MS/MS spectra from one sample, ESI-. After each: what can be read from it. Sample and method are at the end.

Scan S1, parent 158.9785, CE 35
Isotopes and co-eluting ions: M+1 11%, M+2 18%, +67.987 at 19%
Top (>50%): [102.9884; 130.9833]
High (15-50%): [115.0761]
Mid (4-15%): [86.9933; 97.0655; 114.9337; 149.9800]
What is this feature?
Likely magnesium adduct ion: MgC3H3O6-. (p = 0.86). It comes off at 467 s.

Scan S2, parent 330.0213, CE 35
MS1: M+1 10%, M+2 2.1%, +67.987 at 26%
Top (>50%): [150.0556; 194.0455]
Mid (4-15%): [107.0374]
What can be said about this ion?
Tentative formulas, best first: C12H13NO6PS- (60% of fragment height); C10H8N3O10- (62% of fragment height). Top candidate: [M-H]- of C12H14NO6PS. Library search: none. It comes off at 465 s.

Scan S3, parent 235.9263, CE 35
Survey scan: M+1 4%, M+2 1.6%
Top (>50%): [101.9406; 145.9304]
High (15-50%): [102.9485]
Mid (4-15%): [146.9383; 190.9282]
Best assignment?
Reads as inorganic or metal-containing ion. (p = 0.80). It comes off at 463 s.

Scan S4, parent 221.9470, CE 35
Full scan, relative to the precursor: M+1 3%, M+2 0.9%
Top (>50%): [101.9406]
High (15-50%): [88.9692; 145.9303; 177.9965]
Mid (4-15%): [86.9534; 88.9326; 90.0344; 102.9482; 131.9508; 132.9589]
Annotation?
Reads as inorganic or metal-containing ion. (p = 0.80). It comes off at 468 s.

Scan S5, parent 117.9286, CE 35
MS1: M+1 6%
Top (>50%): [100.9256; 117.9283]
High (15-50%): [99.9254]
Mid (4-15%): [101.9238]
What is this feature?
Reads as inorganic or metal-containing ion. A better scan would help confirm this. (p = 0.78). It comes off at 470 s.

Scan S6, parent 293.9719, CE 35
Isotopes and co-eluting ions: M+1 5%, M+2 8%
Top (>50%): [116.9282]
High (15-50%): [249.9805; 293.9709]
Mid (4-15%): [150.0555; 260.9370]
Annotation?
Reads as inorganic or metal-containing ion. (p = 0.80). It comes off at 470 s.

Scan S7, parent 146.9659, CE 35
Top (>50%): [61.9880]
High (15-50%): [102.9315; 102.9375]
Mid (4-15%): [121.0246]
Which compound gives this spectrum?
Reads as inorganic or metal-containing ion. A better scan would help confirm this. (p = 0.78). It comes off at 463 s.

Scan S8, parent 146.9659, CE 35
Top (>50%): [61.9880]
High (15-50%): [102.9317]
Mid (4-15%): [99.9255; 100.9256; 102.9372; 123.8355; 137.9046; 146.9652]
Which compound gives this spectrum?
Reads as inorganic or metal-containing ion. A better scan would help confirm this. (p = 0.78). It comes off at 468 s.

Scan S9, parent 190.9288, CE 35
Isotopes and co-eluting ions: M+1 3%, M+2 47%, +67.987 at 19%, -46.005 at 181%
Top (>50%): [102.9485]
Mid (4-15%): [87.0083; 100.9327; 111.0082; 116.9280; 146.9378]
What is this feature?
Reads as inorganic or metal-containing ion. (p = 0.80). It comes off at 463 s.

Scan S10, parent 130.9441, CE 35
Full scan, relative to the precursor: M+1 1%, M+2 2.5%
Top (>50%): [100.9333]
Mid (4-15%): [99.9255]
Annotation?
Reads as inorganic or metal-containing ion. (p = 0.80). It comes off at 468 s.

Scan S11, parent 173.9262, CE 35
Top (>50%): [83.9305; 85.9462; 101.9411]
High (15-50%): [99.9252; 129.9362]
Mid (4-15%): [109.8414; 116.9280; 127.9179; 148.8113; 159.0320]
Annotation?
Reads as inorganic or metal-containing ion. (p = 0.80). It comes off at 467 s.

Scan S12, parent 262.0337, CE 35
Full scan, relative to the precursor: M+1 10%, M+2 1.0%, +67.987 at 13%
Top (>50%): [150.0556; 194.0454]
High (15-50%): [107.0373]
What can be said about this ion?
[M-H+HCOONa]- of C9H9NO4, probably N-Acetyl Mesalazine, CC(=O)Nc1ccc(O)c(C(=O)O)c1. This ion alone may not settle the call. (p = 0.89). It comes off at 466 s.

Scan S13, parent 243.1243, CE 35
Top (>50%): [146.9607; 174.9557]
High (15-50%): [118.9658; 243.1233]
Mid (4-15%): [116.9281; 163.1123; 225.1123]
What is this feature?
Ion formula C12H19O5-; adduct and structure open. A better scan would help confirm this. Some main peaks are unassigned, so the spectrum may be mixed. The spectrum may be mixed. It comes off at 470 s.

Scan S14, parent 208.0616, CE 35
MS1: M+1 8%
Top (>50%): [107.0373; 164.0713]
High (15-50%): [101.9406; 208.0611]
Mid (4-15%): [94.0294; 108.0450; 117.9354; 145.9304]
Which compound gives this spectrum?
Neutral losses: CO2 to 164.0713. Assigned ions: 164.0713 C9H10NO2-, 108.0450 C6H6NO-. [M-H]- of C10H11NO4; best candidate, uncertain: 2-hydroxy-5-(propanoylamino)benzoic acid, CCC(=O)Nc1ccc(O)c(C(=O)O)c1. (p = 0.67). It comes off at 467 s.
Candidates for C10H11NO4 [M-H]-, with the chance of each: 0.67 2-hydroxy-5-(propanoylamino)benzoic acid, CCC(=O)Nc1ccc(O)c(C(=O)O)c1; 0.33 not listed

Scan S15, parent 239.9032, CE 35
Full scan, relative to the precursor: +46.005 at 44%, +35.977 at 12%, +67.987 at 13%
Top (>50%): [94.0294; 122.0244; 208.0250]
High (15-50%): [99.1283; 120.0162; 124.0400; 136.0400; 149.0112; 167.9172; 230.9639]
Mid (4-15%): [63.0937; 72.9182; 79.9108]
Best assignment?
Tentative composition C6HCl3NO3-. A better scan would help confirm this. Some main peaks are unassigned, so the spectrum may be mixed. It comes off at 465 s.

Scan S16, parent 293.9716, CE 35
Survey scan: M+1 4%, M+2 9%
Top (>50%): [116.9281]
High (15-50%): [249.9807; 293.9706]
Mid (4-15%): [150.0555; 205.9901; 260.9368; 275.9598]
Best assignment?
Reads as inorganic or metal-containing ion. (p = 0.80). It comes off at 465 s.

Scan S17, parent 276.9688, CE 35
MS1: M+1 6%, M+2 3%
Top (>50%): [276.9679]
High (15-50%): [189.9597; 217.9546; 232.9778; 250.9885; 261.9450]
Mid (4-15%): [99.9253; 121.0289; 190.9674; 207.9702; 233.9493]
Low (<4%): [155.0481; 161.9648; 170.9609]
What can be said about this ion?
Reads as inorganic or metal-containing ion. (p = 0.80). It comes off at 468 s.

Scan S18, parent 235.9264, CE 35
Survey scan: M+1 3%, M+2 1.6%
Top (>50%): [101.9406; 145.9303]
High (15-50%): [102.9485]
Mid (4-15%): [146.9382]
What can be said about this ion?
Reads as inorganic or metal-containing ion. (p = 0.80). It comes off at 468 s.

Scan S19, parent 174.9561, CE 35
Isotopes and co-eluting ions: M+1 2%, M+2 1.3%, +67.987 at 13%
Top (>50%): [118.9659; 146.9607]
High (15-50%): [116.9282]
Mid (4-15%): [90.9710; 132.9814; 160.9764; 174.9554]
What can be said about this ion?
Likely calcium adduct ion: CaC3H3O6-. (p = 0.89). It comes off at 465 s.

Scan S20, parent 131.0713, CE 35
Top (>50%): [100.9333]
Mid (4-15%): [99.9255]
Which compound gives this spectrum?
Reads as inorganic or metal-containing ion. (p = 0.80) The spectrum may be mixed. It comes off at 467 s.

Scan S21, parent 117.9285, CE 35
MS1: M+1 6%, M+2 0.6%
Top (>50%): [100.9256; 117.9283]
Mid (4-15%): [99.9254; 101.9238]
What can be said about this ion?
Reads as inorganic or metal-containing ion. A better scan would help confirm this. (p = 0.78). It comes off at 465 s.

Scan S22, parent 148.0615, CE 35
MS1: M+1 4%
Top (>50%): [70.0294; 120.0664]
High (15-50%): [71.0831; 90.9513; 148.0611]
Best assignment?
Neutral losses: CO to 120.0664. Main product ions: 120.0664 C4H10NO3-, 70.0294 C3H4NO-. Tentative composition C5H10NO4-. (p = 0.88). It comes off at 463 s.

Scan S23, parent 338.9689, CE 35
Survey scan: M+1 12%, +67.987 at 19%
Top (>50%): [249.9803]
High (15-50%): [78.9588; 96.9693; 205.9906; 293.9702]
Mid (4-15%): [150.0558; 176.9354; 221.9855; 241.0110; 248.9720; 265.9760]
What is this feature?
Reads as inorganic or metal-containing ion. (p = 0.80). It comes off at 467 s.

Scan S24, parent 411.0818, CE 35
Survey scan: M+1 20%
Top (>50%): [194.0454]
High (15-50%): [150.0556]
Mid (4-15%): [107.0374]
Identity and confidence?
C18H14F3N2O6-; most likely C18H15F3N2O6 as [M-H]-. No structure assigned. (p = 0.88). It comes off at 469 s.
Candidates for C18H15F3N2O6 [M-H]-, with the chance of each: 0.23 CC(=O)Nc1ccc(O)c(C(=O)OCC(=O)Nc2ccc(OC(F)(F)F)cc2)c1 (in silico); 0.77 not listed

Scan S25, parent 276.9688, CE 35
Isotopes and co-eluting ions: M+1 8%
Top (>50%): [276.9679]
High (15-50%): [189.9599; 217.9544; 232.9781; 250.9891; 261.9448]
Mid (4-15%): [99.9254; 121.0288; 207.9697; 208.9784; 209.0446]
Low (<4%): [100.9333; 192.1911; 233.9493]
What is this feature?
Reads as inorganic or metal-containing ion. (p = 0.80). It comes off at 463 s.

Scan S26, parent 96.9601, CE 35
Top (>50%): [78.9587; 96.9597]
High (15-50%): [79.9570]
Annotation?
Reads as inorganic or metal-containing ion. (p = 0.65). It comes off at 466 s.

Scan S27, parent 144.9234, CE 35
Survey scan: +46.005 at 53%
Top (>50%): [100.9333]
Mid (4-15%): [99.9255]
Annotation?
Reads as inorganic or metal-containing ion. (p = 0.80). It comes off at 466 s.

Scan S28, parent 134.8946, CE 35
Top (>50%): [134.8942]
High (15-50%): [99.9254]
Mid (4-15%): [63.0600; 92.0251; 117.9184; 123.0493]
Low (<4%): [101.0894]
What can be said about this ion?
Reads as inorganic or metal-containing ion. (p = 0.80). It comes off at 465 s.

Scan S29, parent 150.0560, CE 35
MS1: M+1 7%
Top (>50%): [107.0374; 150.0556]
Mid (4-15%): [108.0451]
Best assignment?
[M-H]- of C8H9NO2; a weak lead is Acetaminophen, CC(=O)Nc1ccc(O)cc1 or something close to it. (p = 0.52). It comes off at 466 s.
Candidates for C8H9NO2 [M-H]-, with the chance of each: 0.41 Acetaminophen, CC(=O)Nc1ccc(O)cc1; 0.20 2-Acetamidophenol, CC(=O)Nc1ccccc1O; 0.39 not listed

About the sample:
Organism: Homo sapiens
Acquired on: Thermo Fusion Tribrid Orbitrap
Run details: clinical group: ulcerative colitis; material: colon biopsy; treatment: after FMT-AID; chromatography: Reversed phase; ACQUITY UPLC CSH C18 (100 x 1 mm, 1.7 um); sample source: Biopsy
Title: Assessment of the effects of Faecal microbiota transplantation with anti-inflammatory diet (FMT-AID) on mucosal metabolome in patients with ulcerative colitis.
